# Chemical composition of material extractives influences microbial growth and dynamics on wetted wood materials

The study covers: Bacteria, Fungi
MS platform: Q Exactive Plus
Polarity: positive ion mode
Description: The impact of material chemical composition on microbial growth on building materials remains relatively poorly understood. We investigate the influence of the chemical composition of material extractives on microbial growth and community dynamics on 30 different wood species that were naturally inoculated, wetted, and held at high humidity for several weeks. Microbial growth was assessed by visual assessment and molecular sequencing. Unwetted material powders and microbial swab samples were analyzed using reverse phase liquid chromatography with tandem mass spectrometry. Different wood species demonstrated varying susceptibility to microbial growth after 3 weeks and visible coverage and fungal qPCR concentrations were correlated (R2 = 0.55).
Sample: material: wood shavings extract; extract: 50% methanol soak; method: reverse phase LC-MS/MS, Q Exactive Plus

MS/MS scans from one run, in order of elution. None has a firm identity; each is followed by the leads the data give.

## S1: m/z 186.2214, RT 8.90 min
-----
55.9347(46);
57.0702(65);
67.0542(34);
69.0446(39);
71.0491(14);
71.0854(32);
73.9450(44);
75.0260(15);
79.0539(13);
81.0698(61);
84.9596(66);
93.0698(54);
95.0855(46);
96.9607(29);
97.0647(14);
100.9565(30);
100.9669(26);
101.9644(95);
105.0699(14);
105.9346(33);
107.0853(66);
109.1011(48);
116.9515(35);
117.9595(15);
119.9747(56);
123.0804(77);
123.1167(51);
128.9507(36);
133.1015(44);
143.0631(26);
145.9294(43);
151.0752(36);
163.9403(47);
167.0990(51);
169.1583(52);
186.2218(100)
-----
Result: Ion formula probably C12H28N+. Much of the strong signal is not assigned to this ion.

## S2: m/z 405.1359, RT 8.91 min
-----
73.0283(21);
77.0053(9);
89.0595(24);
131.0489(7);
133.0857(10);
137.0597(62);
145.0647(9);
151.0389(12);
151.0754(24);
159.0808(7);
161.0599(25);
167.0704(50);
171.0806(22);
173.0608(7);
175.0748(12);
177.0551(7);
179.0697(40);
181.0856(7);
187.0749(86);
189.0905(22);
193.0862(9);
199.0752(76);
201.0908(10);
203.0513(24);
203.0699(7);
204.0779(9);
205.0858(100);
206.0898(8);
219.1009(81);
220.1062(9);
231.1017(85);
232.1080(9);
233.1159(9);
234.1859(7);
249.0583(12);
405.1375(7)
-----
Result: Likely calcium adduct ion: CaC17H30O6Cl+. (p = 0.52)

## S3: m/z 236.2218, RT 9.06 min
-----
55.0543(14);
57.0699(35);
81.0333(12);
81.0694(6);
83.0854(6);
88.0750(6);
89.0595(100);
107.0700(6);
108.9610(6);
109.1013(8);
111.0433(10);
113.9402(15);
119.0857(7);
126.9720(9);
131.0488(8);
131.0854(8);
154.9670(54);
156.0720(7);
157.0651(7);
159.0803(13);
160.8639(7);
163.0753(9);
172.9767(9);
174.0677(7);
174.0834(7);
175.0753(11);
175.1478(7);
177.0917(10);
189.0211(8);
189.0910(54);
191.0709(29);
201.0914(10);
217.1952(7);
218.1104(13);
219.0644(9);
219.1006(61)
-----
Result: Likely formula C12H26O3 ([M+NH4]+, ion C12H30NO3+).

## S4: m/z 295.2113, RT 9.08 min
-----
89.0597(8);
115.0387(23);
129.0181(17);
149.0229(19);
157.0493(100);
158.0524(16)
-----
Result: Fragments with one fitting formula: 89.0597 C4H9O2+.

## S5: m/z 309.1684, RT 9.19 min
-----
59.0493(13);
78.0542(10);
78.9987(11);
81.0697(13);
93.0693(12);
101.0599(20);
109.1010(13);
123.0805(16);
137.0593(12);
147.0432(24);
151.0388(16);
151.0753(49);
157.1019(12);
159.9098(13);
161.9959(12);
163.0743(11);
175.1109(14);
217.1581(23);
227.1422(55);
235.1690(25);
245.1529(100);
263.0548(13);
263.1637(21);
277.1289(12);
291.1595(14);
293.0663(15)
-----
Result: Ion formula probably C17H25O5+. (p = 0.83).
Annotated peaks: m/z 59.0493 C3H7O+ | m/z 81.0697 C6H9+ | m/z 93.0693 C7H9+ | m/z 101.0599 C5H9O2+ | m/z 109.1010 C8H13+ | m/z 123.0805 C8H11O+ | m/z 137.0593 C8H9O2+ | m/z 147.0432 C9H7O2+ | m/z 151.0388 C8H7O3+ | m/z 151.0753 C9H11O2+ | m/z 157.1019 C12H13+ | m/z 163.0743 C10H11O2+ | m/z 175.1109 C12H15O+ | m/z 217.1581 C15H21O+ | m/z 227.1422 C16H19O+ | m/z 235.1690 C15H23O2+ | m/z 245.1529 C16H21O2+ | m/z 263.1637 C16H23O3+ | m/z 291.1595 C17H23O4+

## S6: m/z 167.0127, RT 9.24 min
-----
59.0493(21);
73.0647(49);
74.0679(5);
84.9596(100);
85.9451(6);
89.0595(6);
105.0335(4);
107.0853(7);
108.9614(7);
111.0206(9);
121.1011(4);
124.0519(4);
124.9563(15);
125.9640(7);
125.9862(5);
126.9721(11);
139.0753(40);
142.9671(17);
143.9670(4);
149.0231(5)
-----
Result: Fragments with one fitting formula: 59.0493 C3H7O+.

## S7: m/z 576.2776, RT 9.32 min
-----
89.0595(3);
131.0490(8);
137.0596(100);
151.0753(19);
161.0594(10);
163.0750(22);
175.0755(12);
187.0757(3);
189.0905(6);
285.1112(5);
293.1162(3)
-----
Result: Tentatively COc1cc(CC(CO)C(CO)Cc2ccc(OC(CO)C(O)c3ccc(O)c(OC)c3)c(OC)c2)ccc1O or a related isomer (C30H38O10, [M+NH4]+). Likely class: Dibenzylbutane lignans. (p = 0.52).
Ranked candidates for C30H38O10 [M+NH4]+: COc1cc(CC(CO)C(CO)Cc2ccc(OC(CO)C(O)c3ccc(O)c(OC)c3)c(OC)c2)ccc1O, p=0.33 | none of these, p=0.67
Annotated peaks: m/z 131.0490 C9H7O+ | m/z 137.0596 C8H9O2+ | m/z 151.0753 C9H11O2+ | m/z 161.0594 C10H9O2+ | m/z 163.0750 C10H11O2+ | m/z 175.0755 C11H11O2+ | m/z 189.0905 C12H13O2+ | m/z 285.1112 C17H17O4+

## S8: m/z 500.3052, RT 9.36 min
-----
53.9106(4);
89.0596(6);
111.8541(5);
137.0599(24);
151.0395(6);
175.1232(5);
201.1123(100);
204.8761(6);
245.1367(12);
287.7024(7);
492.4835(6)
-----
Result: Fragments with one fitting formula: 89.0596 C4H9O2+. Tentative formulas, best first: C22H46NO11+ (62% of fragment height).

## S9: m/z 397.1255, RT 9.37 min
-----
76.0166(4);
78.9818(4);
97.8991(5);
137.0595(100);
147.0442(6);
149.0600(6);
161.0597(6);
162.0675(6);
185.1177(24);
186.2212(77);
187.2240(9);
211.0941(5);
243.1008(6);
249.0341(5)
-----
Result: Likely formula C20H22O7 ([M+Na]+, ion C20H22NaO7+). (p = 0.86).
Ranked candidates for C20H22O7 [M+Na]+: Nortrachelogenin, COc1cc(CC2COC(=O)C2(O)Cc2ccc(O)c(OC)c2)ccc1O, p=0.25 | COc1ccc(CC2COc3c(OC)c(O)c(C)c(OC)c3C2=O)c(O)c1, p=0.06 | COc1ccc(CC2COc3cc(OC)c(OC)c(OC)c3C2=O)cc1O, p=0.03 | none of these, p=0.66
Annotated peaks: m/z 137.0595 C8H9O2+ | m/z 147.0442 C9H7O2+ | m/z 149.0600 C9H9O2+ | m/z 161.0597 C10H9O2+ | m/z 185.1177 C10H17O3+ | m/z 211.0941 C9H16NaO4+ | m/z 243.1008 C15H15O3+

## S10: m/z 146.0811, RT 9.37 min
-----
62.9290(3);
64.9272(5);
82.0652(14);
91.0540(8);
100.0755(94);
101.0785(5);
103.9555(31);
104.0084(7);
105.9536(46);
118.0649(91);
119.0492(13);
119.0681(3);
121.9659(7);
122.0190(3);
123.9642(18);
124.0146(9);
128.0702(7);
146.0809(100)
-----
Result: Likely formula C6H11NO3 ([M+H]+, ion C6H12NO3+).

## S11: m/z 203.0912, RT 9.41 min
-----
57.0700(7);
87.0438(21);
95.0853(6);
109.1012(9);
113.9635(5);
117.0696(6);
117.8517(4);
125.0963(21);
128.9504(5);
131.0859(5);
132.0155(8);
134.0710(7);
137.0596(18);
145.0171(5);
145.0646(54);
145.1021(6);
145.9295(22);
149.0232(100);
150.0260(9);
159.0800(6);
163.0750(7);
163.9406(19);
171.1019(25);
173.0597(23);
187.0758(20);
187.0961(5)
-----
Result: Fragments with one fitting formula: 171.1019 C9H15O3+, 134.0710 C7H8N3+, 125.0963 C8H13O+, 95.0853 C7H11+, 87.0438 C4H7O2+, 57.0700 C4H9+.

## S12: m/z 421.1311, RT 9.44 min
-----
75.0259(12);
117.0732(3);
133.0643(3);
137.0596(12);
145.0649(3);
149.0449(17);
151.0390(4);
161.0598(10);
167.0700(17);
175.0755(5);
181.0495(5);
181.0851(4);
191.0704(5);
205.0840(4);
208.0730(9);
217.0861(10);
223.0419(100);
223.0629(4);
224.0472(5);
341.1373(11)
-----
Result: Tentative formulas, best first: C21H25O7S+ (97% of fragment height). The first would be C21H24O7S as [M+H]+. Assuming C21H25O7S+: fragment formulas: 341.1373 C20H21O5+, 223.0629 C8H15O5S+, 223.0419 C11H11O3S+, 217.0861 C13H13O3+, 191.0704 C11H11O3+, 181.0495 C9H9O4+, 175.0755 C11H11O2+, 167.0700 C9H11O3+, 161.0598 C10H9O2+, 151.0390 C8H7O3+, 149.0449 C5H9O5+, 137.0596 C8H9O2+, 75.0259 C3H7S+.

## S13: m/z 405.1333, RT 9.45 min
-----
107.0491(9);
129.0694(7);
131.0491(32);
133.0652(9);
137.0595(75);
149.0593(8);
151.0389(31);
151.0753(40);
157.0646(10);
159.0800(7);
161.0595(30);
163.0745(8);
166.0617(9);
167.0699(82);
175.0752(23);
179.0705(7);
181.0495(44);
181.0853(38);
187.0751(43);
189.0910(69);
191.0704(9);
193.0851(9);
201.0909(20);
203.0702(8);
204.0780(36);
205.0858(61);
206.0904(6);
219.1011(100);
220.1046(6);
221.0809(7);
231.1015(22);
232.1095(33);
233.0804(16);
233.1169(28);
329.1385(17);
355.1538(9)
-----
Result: Likely calcium adduct ion: CaC18H25N2O6+. (p = 0.67)

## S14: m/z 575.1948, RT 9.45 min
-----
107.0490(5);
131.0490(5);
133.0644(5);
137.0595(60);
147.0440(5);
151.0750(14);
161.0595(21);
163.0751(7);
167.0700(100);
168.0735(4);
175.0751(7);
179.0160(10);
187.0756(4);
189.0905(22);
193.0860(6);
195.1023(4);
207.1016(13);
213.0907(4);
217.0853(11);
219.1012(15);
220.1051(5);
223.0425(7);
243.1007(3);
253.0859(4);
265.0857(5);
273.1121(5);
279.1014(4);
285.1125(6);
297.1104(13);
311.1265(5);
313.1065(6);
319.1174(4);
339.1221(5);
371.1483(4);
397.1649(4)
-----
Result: Tentative formulas, best first: C23H36NaO15+ (97% of fragment height).

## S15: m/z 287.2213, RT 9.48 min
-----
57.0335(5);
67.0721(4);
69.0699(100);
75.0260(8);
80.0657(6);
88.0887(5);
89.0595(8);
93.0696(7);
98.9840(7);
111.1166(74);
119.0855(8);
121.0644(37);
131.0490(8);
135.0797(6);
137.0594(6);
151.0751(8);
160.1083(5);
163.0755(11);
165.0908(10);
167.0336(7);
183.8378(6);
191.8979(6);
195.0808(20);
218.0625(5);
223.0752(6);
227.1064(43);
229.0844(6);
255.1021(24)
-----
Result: [M+H]+ of C16H30O4; best candidate, uncertain: 2,2,4-Trimethyl-1,3-pentadienol diisobutyrate, CC(C)C(=O)OCC(C)(C)C(OC(=O)C(C)C)C(C)C. Likely class: Carboxylic acids and derivatives. (p = 0.58).
Ranked candidates for C16H30O4 [M+H]+: 2,2,4-Trimethyl-1,3-pentadienol diisobutyrate, CC(C)C(=O)OCC(C)(C)C(OC(=O)C(C)C)C(C)C, p=0.58 | 2,4,4-trimethylpentane-1,3-diyl bis(2-methylpropanoate), CC(C)C(=O)OCC(C)C(OC(=O)C(C)C)C(C)(C)C, p=0.03 | none of these, p=0.39
Annotated peaks: m/z 57.0335 C3H5O+ | m/z 69.0699 C5H9+ | m/z 93.0696 C7H9+ | m/z 111.1166 C8H15+ | m/z 119.0855 C9H11+ | m/z 121.0644 C8H9O+ | m/z 135.0797 C9H11O+ | m/z 137.0594 C8H9O2+ | m/z 151.0751 C9H11O2+

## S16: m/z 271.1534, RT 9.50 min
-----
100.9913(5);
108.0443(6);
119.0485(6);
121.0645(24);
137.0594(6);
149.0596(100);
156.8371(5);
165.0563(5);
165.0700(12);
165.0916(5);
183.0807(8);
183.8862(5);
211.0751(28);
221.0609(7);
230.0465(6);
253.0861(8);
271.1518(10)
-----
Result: Ion formula probably C14H23O5+. A better scan would help confirm this. (p = 0.88).
Annotated peaks: m/z 119.0485 C8H7O+ | m/z 121.0645 C8H9O+ | m/z 137.0594 C8H9O2+ | m/z 149.0596 C9H9O2+ | m/z 165.0916 C10H13O2+ | m/z 183.0807 C13H11O+ | m/z 271.1518 precursor
